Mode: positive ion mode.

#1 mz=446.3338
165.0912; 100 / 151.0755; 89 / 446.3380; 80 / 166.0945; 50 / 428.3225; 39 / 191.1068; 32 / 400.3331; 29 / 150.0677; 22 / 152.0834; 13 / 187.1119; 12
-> Tentative composition C28H45O4+. The selected precursor is its M+1 isotope peak. Retention 10.6 min.

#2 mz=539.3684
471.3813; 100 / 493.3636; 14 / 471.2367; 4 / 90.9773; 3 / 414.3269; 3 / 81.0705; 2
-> Losses from the precursor: CH2O2 to 493.3636. Formula candidates: C29H51N2O7+, score 0.79. If right, neutral C29H50N2O7, [M+H]+. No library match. Retention 10.7 min.

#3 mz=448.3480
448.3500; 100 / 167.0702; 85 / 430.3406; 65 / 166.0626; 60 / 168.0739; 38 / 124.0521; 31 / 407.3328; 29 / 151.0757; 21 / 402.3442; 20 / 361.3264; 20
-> Losses from the precursor: CH2O2 to 402.3442. Formula: undetermined. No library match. Retention 10.7 min.

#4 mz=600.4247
197.0811; 100 C10H13O4+ / 600.4297; 26 C36H58NO6+ precursor / 95.0863; 15 C7H11+ / 81.0706; 12 C6H9+ / 237.1131; 10 C13H17O4+ / 109.1016; 8 C8H13+ / 121.1015; 8 C9H13+ / 135.1167; 7 C10H15+ / 93.0704; 6 C7H9+ / 107.0860; 6 C8H11+
-> Tentative composition C36H58NO6+. Retention 10.7 min.

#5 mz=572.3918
197.0811; 100 C10H13O4+ / 572.3990; 22 C34H54NO6+ precursor / 95.0861; 14 C7H11+ / 81.0706; 11 C6H9+ / 109.1018; 9 C8H13+ / 107.0861; 8 C8H11+ / 121.1013; 8 C9H13+ / 123.1172; 7 C9H15+ / 151.0755; 7 C9H11O2+ / 237.1117; 7
-> Likely formula C34H50O6 ([M+NH4]+, ion C34H54NO6+). Retention 10.7 min.

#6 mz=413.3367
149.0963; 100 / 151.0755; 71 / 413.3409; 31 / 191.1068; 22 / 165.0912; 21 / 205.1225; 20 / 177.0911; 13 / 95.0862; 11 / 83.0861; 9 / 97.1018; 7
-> By mass alone: 149.0963 C10H13O+, 97.1018 C7H13+, 95.0862 C7H11+, 83.0861 C6H11+. Formula candidates: C23H45N2O4+, score 0.50. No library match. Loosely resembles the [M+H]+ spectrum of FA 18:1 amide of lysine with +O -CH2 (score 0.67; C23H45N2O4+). Retention 10.8 min.

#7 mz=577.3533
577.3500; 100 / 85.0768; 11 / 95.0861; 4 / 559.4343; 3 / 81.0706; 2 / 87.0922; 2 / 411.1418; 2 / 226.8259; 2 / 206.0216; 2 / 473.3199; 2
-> Tentative composition C34H50NaO6+. This ion alone may not settle the call. Retention 10.8 min.

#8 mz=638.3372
509.1860; 100 C25H35O7P2+ / 223.0522; 81 C11H12O3P+ / 621.3112; 68 C33H51O7P2+ (loss of NH3) / 279.1150; 48 C15H20O3P+ / 453.1224; 38 C21H27O7P2+ / 565.2494; 37 C29H43O7P2+ (loss of C4H11N) / 271.2058; 26 C19H27O+ / 335.1776; 24 C19H28O3P+ / 215.1431; 16 C15H19O+ / 241.0622; 11 C11H14O4P+
-> [M+NH4]+ of C33H50O7P2; best candidate, uncertain: CC(C)(C)c1ccc(OP2OCC3(CO2)COP(=O)(Oc2ccc(C(C)(C)C)cc2C(C)(C)C)OC3)c(C(C)(C)C)c1. Retention 10.9 min.
Chance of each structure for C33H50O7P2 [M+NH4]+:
- CC(C)(C)c1ccc(OP2OCC3(CO2)COP(=O)(Oc2ccc(C(C)(C)C)cc2C(C)(C)C)OC3)c(C(C)(C)C)c1, p=0.54
- not listed, p=0.46

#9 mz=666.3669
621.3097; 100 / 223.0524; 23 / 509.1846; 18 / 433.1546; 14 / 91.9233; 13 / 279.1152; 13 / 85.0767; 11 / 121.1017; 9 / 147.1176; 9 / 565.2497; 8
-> Losses from the precursor: C2H7N to 621.3097. By mass alone: 147.1176 C11H15+, 121.1017 C9H13+, 85.0767 C4H9N2+. Formula: undetermined. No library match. Retention 10.9 min.

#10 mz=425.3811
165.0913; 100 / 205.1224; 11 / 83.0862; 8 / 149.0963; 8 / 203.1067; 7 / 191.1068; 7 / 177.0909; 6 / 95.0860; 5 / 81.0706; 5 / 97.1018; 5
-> By mass alone: 149.0963 C10H13O+, 95.0860 C7H11+, 83.0862 C6H11+, 81.0706 C6H9+. Formula: undetermined. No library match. Retention 10.9 min.

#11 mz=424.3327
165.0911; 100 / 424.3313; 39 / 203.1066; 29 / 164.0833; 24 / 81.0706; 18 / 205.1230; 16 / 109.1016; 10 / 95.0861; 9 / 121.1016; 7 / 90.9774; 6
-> By mass alone: 121.1016 C9H13+, 109.1016 C8H13+, 95.0861 C7H11+, 81.0706 C6H9+. Formula: undetermined. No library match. Retention 11.2 min.

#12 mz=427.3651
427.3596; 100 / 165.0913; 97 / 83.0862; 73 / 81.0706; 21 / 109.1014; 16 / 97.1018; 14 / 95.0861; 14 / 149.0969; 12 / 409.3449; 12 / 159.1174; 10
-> By mass alone: 159.1174 C12H15+, 149.0969 C10H13O+, 109.1014 C8H13+, 97.1018 C7H13+, 95.0861 C7H11+, 83.0862 C6H11+, 81.0706 C6H9+. Formula candidates: C23H47N4O3+, score 0.29. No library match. Retention 11.2 min.

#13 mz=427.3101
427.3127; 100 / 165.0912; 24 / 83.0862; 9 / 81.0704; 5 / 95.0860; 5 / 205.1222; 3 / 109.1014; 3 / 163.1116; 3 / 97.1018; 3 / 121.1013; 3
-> By mass alone: 121.1013 C9H13+, 109.1014 C8H13+, 97.1018 C7H13+, 95.0860 C7H11+, 83.0862 C6H11+, 81.0704 C6H9+. Formula: undetermined. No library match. Retention 11.2 min.

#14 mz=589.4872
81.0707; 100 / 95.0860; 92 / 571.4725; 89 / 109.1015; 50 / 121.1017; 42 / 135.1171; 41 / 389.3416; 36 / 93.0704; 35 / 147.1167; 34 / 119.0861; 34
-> By mass alone: 147.1167 C11H15+, 135.1171 C10H15+, 121.1017 C9H13+, 119.0861 C9H11+, 109.1015 C8H13+, 95.0860 C7H11+, 93.0704 C7H9+, 81.0707 C6H9+. Formula: undetermined. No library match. Retention 11.3 min.

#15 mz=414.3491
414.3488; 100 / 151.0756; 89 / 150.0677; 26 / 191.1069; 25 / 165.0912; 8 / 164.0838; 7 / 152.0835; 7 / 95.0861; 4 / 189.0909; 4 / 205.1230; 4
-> Formula candidates: C24H49NO2P+, score 0.10. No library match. Retention 11.5 min.

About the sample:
Source: Mus musculus
MS platform: Q Exactive
Run details: time: day 96; material: feces; health: healthy; method: C18 reverse phase, positive ESI, Q Exactive; extract: methanol-water (4:1); treatment: normal chow diet (control)
Title: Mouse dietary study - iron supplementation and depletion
